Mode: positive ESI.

{"id": 1, "charge_state": "1+", "precursor": 400.1460, "peaks": [[61.011,20,"C2H5S+"],[85.029,5,"C4H5O2+"],[96.081,70,"C6H10N+"],[97.089,11],[108.081,4,"C7H10N+"],[110.096,28,"C7H12N+"],[120.081,23,"C8H10N+"],[122.097,30,"C8H12N+"],[123.104,24],[124.112,20,"C8H14N+"],[156.084,59,"C8H14NS+"],[170.100,77,"C9H16NS+"],[171.107,36],[188.110,4,"C9H18NOS+"],[210.795,4],[220.081,4],[238.093,100,"C9H20NO2S2+ (C6H10O5 lost)"],[337.049,3]]}
Ion C15H30NO7S2+, likely [M+H]+ of C15H29NO7S2; structure open. (p = 0.78). Retention 6.9 min. CE 30.
Chance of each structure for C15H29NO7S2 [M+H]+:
- C[S+]([O-])CCCCCCCC(=NO)SC1OC(CO)C(O)C(O)C1O (in silico), p=0.14
- other, p=0.86

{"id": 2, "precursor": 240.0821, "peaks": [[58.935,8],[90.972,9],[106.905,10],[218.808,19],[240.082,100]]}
Ion formula C10H19KNOS+; adduct and structure open. Another ion of the same compound would help confirm this. Retention 6.8 min. CE 30.

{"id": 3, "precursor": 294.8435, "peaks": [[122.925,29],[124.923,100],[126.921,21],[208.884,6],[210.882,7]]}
Likely inorganic or metal-containing ion. (p = 0.80). Retention 6.9 min. CE 30.

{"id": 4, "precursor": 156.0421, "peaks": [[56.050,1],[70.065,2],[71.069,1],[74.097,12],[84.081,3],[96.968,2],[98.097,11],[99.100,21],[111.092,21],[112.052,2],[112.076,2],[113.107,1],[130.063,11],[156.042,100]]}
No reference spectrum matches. Formula: undetermined. Precursor loses CO2 to 112.052. By mass alone: 56.050 C3H6N+. Retention 7.0 min. CE 30.

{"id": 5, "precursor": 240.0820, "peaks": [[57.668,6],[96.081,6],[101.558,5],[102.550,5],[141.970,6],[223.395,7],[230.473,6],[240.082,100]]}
Ion formula C10H19KNOS+; adduct and structure open. Another ion of the same compound would help confirm this. Retention 6.9 min. CE 30.

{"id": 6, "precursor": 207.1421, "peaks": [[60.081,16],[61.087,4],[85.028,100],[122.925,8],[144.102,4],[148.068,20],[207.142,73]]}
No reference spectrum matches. Formula: undetermined. Precursor loses C3H9N to 148.068. Retention 7.0 min. CE 30.

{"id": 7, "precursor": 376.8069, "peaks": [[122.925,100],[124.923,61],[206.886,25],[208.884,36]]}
Likely inorganic or metal-containing ion. (p = 0.80). Retention 6.9 min. CE 30.

{"id": 8, "charge_state": "1+", "precursor": 131.1180, "peaks": [[60.056,6],[72.044,12,"C3H6NO+ (C3H9N lost)"],[72.081,100,"C4H10N+ (*CCCCN)"],[103.054,98],[114.092,100,"C6H12NO+ (NH3 lost)"]]}
[M+H]+ of C6H14N2O, probably N-acetylputrescine, CC(=O)NCCCCN. Class: Carboximidic acids and derivatives. (p = 0.79). Retention 6.8 min. CE 30.
Chance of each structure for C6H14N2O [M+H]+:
- N-acetylputrescine, CC(=O)NCCCCN, p=0.79
- other, p=0.21

{"id": 9, "charge_state": "1+", "precursor": 337.0721, "peaks": [[54.047,1],[99.973,1],[121.895,1],[273.074,1,"C10H18KO6+ (CH4OS lost)"],[304.116,1],[337.072,100,"C11H22KO7S+ precursor"]]}
Ion C11H22KO7S+, likely [M+K]+ of C11H22O7S; structure open. Another ion of the same compound would help confirm this. (p = 0.89). Retention 6.8 min. CE 30.

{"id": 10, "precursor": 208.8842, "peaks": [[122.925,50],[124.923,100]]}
Likely inorganic or metal-containing ion. A better scan would help confirm this. (p = 0.78). Retention 6.9 min. CE 30.

{"id": 11, "charge_state": "1+", "precursor": 380.2184, "peaks": [[72.081,40,"C4H10N+"],[136.076,100,"C8H10NO+"],[235.144,62,"C13H19N2O2+ (C6H11NO3 lost)"],[263.139,21,"C14H19N2O3+ (C5H11NO2 lost)"],[281.150,18,"C14H21N2O4+ (C5H9NO lost)"]]}
[M+H]+ of C19H29N3O5; a weak lead is Val-tyr-val, CC(C)C(N)C(=O)NC(Cc1ccc(O)cc1)C(=O)NC(C(=O)O)C(C)C or something close to it. (p = 0.60). Retention 6.8 min. CE 30.
Chance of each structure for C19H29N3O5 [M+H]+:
- Val-tyr-val, CC(C)C(N)C(=O)NC(Cc1ccc(O)cc1)C(=O)NC(C(=O)O)C(C)C, p=0.60
- Tyr-Val-Val, CC(C)C(NC(=O)C(NC(=O)C(N)Cc1ccc(O)cc1)C(C)C)C(=O)O, p=0.03
- other, p=0.37

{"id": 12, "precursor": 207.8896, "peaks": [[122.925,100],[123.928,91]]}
Likely inorganic or metal-containing ion. A better scan would help confirm this. (p = 0.78). Retention 6.8 min. CE 30.

{"id": 13, "charge_state": "1+", "precursor": 203.2233, "peaks": [[58.065,4],[72.081,6,"C4H10N+ (C6H17N3 lost)"],[84.081,5,"C5H10N+ (C5H17N3 lost)"],[112.112,64],[129.139,100,"C7H17N2+ (C3H10N2 lost)"],[203.223,28,"C10H27N4+ precursor"]]}
Ion C10H27N4+, likely [M+H]+ of C10H26N4; structure open. Class: Organonitrogen compounds. (p = 0.99). Retention 6.8 min. CE 30.
Chance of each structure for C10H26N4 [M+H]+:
- Spermine, NCCCNCCCCNCCCN, p=0.30
- other, p=0.70

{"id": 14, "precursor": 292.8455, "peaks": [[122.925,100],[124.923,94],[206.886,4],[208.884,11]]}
Likely inorganic or metal-containing ion. (p = 0.80). Retention 6.9 min. CE 30.

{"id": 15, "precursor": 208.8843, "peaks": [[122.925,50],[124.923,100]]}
Likely inorganic or metal-containing ion. (p = 0.80). Retention 6.8 min. CE 30.

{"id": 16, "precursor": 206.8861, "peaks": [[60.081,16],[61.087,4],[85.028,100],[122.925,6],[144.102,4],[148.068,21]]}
Likely inorganic or metal-containing ion. A better scan would help confirm this. (p = 0.78) The spectrum may be mixed. Retention 7.0 min. CE 30.

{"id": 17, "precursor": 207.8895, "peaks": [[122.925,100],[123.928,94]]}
Likely inorganic or metal-containing ion. A better scan would help confirm this. (p = 0.78). Retention 6.9 min. CE 30.

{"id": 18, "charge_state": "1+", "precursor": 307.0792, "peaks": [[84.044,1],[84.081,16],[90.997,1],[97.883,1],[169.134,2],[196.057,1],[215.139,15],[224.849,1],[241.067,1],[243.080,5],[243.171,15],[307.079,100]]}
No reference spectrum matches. Formula: undetermined. By mass alone: 84.081 C5H10N+, 84.044 C4H6NO+. Commonly read as 84.081 (lysine or pipecolate immonium), though other structures fit. Retention 6.9 min. CE 30.

{"id": 19, "precursor": 132.1019, "peaks": [[69.275,8],[72.081,7,"C4H10N+ (C2H4O2 lost)"],[84.511,6],[86.097,100,"C5H12N+ (CH2O2 lost)"],[102.644,6],[120.456,5]]}
[M+H]+ of C6H13NO2; a weak lead is Leucine, CC(C)CC(N)C(=O)O or something close to it. Class: Carboxylic acids and derivatives. (p = 0.55). Retention 6.9 min. CE 30.
Chance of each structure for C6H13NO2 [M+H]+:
- Leucine, CC(C)CC(N)C(=O)O, p=0.55
- Isoleucine, CCC(C)C(N)C(=O)O, p=0.09
- other, p=0.36

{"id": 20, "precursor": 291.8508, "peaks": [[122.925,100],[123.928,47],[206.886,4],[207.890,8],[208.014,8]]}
Likely inorganic or metal-containing ion. (p = 0.80). Retention 6.9 min. CE 30.

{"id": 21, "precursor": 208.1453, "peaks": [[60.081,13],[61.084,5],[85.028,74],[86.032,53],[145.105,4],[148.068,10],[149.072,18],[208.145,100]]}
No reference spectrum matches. Formula: undetermined. Precursor loses C3H9N to 149.072. By mass alone: 60.081 C3H10N+. Retention 7.0 min. CE 30.

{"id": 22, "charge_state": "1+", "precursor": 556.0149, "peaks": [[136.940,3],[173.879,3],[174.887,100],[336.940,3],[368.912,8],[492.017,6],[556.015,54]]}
Likely inorganic or metal-containing ion. (p = 0.80). Retention 6.9 min. CE 30.

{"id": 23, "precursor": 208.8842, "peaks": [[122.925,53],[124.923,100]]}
Likely inorganic or metal-containing ion. A better scan would help confirm this. (p = 0.78). Retention 6.8 min. CE 30.

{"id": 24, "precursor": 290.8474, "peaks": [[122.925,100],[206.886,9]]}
Likely inorganic or metal-containing ion. A better scan would help confirm this. (p = 0.78). Retention 7.0 min. CE 30.

{"id": 25, "precursor": 160.1081, "peaks": [[53.039,3,"C4H5+ (C2H9N3O2 lost)"],[57.045,7,"C2H5N2+ (C4H9NO2 lost)"],[72.081,10,"C4H10N+ (C2H4N2O2 lost)"],[74.071,5],[86.060,11,"C4H8NO+ (C2H6N2O lost)"],[87.044,18,"C4H7O2+ (*CCCC(=O)O)"],[95.049,11],[96.081,2],[104.071,22,"C4H10NO2+ (*NCCCC(=O)O)"],[105.045,4],[125.071,7,"C6H9N2O+ (H2O + NH3 lost)"],[126.128,1],[142.097,2,"C6H12N3O+ (H2O lost)"],[142.996,7],[160.108,100,"C6H14N3O2+ precursor"]]}
[M+H]+ of C6H13N3O2, probably 4-[(N'-methylcarbamimidoyl)amino]butanoic acid, CN=C(N)NCCCC(=O)O. Class: Carboxylic acids and derivatives. (p = 0.74). Retention 6.9 min. CE 30.
Chance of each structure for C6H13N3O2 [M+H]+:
- 4-[(N'-methylcarbamimidoyl)amino]butanoic acid, CN=C(N)NCCCC(=O)O, p=0.74
- other, p=0.26

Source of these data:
Organism or sample type: Arabidopsis thaliana
MS platform: Thermo Q Exactive HF hybrid Orbitrap
Sample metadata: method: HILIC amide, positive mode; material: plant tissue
Project: Arabidopsis Nit1 knockout metabolomics
Accession: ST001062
